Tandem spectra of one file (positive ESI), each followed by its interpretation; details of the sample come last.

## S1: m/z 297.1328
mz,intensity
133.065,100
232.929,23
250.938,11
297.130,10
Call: Likely formula C15H20O6 ([M+H]+, ion C15H21O6+). (p = 0.84). Elutes at 4.2 min.
Assigned peaks: 297.130 C15H21O6+ precursor | 133.065 C9H9O+

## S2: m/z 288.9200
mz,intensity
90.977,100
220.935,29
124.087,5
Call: Likely inorganic or metal-containing ion. (p = 0.80). Elutes at 4.3 min.

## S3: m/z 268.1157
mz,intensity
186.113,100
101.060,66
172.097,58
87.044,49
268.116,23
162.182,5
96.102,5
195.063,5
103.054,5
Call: Tentative composition C11H19NNaO5+. Another ion of the same compound would help confirm this. (p = 0.71). Elutes at 4.4 min.
Assigned peaks: 268.116 C11H19NNaO5+ precursor | 195.063 C8H12NaO4+ | 186.113 C9H16NO3+ | 172.097 C8H14NO3+ | 103.054 C8H7+ | 101.060 C5H9O2+ | 87.044 C4H7O2+

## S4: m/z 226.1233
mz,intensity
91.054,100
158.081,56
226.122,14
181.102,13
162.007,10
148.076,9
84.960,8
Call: Tentative composition C15H16NO+. (p = 0.64). Elutes at 4.4 min.
Assigned peaks: 226.122 C15H16NO+ precursor | 181.102 C14H13+ | 148.076 C9H10NO+ | 91.054 C7H7+

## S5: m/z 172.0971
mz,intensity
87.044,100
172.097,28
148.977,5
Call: The ion is C8H14NO3+. A better scan would help confirm this. (p = 0.97). Elutes at 4.4 min.
Assigned peaks: 172.097 C8H14NO3+ precursor | 87.044 C4H7O2+

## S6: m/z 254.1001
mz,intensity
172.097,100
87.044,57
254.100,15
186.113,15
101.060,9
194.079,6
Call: Tentatively 2-[acetyl(2-acetyloxyethyl)amino]ethyl acetate, CC(=O)OCCN(CCOC(C)=O)C(C)=O (C10H17NO5, [M+Na]+). Class: Carboxylic acids and derivatives. (p = 0.65). Elutes at 4.5 min.
Structure candidates for C10H17NO5 [M+Na]+, most likely first: 2-[acetyl(2-acetyloxyethyl)amino]ethyl acetate, CC(=O)OCCN(CCOC(C)=O)C(C)=O: 0.65 | not listed: 0.35
Assigned peaks: 254.100 C10H17NNaO5+ precursor | 194.079 C8H13NNaO3+ | 186.113 C9H16NO3+ | 172.097 C8H14NO3+ | 101.060 C5H9O2+ | 87.044 C4H7O2+

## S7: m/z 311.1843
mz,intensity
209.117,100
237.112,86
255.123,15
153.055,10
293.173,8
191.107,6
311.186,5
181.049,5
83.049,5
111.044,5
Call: Likely formula C17H26O5 ([M+H]+, ion C17H27O5+). (p = 0.83). Elutes at 4.6 min.
Assigned peaks: 311.186 C17H27O5+ precursor | 255.123 C13H19O5+ | 237.112 C13H17O4+ | 209.117 C12H17O3+ | 191.107 C12H15O2+ | 181.049 C9H9O4+ | 153.055 C8H9O3+ | 111.044 C6H7O2+ | 83.049 C5H7O+

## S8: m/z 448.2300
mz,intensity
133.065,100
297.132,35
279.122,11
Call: Likely formula C24H30O7 ([M+NH4]+, ion C24H34NO7+). Class: Benzene and substituted derivatives. (p = 0.90). Elutes at 4.6 min.
Assigned peaks: 297.132 C15H21O6+ | 279.122 C15H19O5+ | 133.065 C9H9O+

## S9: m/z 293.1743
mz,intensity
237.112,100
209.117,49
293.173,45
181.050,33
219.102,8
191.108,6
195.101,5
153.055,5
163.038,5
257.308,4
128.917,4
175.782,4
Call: Likely formula C17H24O4 ([M+H]+, ion C17H25O4+). (p = 0.82). Elutes at 4.6 min.
Assigned peaks: 293.173 C17H25O4+ precursor | 237.112 C13H17O4+ | 219.102 C13H15O3+ | 209.117 C12H17O3+ | 195.101 C11H15O3+ | 191.108 C12H15O2+ | 181.050 C9H9O4+ | 163.038 C9H7O3+ | 153.055 C8H9O3+

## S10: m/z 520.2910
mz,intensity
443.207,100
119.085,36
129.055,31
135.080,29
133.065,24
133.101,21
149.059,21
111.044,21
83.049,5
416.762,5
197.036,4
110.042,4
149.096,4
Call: Likely formula C28H38O8 ([M+NH4]+, ion C28H42NO8+). (p = 0.78). Elutes at 4.7 min.
Assigned peaks: 443.207 C25H31O7+ | 149.096 C10H13O+ | 149.059 C9H9O2+ | 135.080 C9H11O+ | 133.101 C10H13+ | 133.065 C9H9O+ | 129.055 C6H9O3+ | 119.085 C9H11+ | 111.044 C6H7O2+ | 83.049 C5H7O+

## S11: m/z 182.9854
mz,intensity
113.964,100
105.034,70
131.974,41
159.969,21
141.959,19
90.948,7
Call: Likely inorganic or metal-containing ion. (p = 0.80). Elutes at 4.7 min.

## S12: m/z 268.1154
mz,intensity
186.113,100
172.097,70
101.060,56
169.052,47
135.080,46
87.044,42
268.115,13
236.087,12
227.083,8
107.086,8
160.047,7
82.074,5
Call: Tentative composition C11H19NNaO5+. Another ion of the same compound would help confirm this. (p = 0.62). Elutes at 4.8 min.
Assigned peaks: 268.115 C11H19NNaO5+ precursor | 186.113 C9H16NO3+ | 172.097 C8H14NO3+ | 135.080 C9H11O+ | 107.086 C8H11+ | 101.060 C5H9O2+ | 87.044 C4H7O2+

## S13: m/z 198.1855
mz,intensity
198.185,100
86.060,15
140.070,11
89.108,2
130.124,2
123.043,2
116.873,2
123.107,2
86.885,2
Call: Likely formula C12H23NO ([M+H]+, ion C12H24NO+). Elutes at 4.8 min.

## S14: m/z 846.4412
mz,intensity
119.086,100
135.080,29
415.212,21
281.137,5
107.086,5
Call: Small ions: 119.086 C9H11+, 107.086 C8H11+. No confident formula. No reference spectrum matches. Elutes at 4.8 min.

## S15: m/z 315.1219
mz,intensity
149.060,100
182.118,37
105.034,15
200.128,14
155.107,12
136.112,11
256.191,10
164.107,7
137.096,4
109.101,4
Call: [M+H]+ of C18H18O5, probably Diethylene glycol dibenzoate, O=C(OCCOCCOC(=O)c1ccccc1)c1ccccc1. (p = 0.84). Elutes at 5.0 min.
Structure candidates for C18H18O5 [M+H]+, most likely first: Diethylene glycol dibenzoate, O=C(OCCOCCOC(=O)c1ccccc1)c1ccccc1: 0.84 | not listed: 0.16
Assigned peaks: 149.060 C9H9O2+ (*CCOC(=O)c1ccccc1) | 137.096 C9H13O+ | 109.101 C8H13+ | 105.034 C7H5O+ benzoyl

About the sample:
Acquired on: Q-Exactive
Run details: run type: blank
Study: Corn Time Laps II
